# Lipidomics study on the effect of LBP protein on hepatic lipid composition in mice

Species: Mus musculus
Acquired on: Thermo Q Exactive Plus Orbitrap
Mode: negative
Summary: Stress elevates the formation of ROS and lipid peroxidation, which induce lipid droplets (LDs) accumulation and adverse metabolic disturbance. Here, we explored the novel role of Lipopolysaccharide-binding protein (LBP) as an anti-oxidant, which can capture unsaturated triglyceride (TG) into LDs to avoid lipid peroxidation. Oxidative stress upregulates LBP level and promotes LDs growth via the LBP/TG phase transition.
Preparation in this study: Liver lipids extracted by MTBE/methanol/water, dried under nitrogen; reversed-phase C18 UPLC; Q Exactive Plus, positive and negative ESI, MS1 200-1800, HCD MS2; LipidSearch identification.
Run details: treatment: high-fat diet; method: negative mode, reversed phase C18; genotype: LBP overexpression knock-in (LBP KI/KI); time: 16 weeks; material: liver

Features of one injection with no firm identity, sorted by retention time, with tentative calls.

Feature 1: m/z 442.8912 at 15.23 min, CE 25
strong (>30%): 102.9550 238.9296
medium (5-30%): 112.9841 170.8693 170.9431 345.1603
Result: Likely inorganic or metal-containing ion.

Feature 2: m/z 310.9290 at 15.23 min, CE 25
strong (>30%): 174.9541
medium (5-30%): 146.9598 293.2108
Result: Likely inorganic or metal-containing ion.

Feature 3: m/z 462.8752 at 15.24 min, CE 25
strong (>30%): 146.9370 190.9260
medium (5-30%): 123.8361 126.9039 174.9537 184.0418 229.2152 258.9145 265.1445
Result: Likely inorganic or metal-containing ion.

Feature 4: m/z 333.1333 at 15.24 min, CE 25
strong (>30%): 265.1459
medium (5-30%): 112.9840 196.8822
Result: Tentatively Dodecyl sulfate, CCCCCCCCCCCCOS(=O)(=O)O or a related isomer (C12H26O4S, [M-H+HCOONa]-). This ion alone may not settle the call.

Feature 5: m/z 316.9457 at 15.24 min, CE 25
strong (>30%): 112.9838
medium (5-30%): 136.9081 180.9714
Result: Likely inorganic or metal-containing ion.

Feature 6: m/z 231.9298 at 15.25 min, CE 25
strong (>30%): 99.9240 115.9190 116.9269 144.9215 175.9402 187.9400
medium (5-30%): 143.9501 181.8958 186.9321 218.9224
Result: Likely inorganic or metal-containing ion.

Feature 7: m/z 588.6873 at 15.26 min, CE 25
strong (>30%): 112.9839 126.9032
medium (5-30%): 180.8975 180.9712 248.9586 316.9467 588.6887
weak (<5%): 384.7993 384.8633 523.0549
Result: Likely inorganic or metal-containing ion. The spectrum may be mixed.

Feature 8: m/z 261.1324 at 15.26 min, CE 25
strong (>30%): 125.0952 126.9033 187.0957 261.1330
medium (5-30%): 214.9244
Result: Best ion formula, uncertain: C12H21O6-. A better scan would help confirm this.

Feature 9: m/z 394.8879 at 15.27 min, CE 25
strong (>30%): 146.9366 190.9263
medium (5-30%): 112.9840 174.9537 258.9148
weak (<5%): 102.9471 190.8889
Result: Likely inorganic or metal-containing ion.

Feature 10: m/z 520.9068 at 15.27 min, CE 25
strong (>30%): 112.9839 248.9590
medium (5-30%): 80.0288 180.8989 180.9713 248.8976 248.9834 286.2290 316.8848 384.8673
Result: Likely inorganic or metal-containing ion.

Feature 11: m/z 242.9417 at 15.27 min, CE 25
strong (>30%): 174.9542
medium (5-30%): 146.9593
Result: Likely inorganic or metal-containing ion. A better scan would help confirm this.

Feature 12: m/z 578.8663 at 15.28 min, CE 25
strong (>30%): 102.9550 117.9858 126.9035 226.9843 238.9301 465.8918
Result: Likely inorganic or metal-containing ion.

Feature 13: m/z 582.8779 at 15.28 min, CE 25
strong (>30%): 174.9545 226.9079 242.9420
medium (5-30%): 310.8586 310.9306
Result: Likely inorganic or metal-containing ion.

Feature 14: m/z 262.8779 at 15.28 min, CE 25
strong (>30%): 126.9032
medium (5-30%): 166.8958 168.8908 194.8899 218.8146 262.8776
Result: Likely inorganic or metal-containing ion.

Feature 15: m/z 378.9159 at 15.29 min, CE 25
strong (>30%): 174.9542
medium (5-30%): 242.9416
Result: Likely inorganic or metal-containing ion. A better scan would help confirm this.
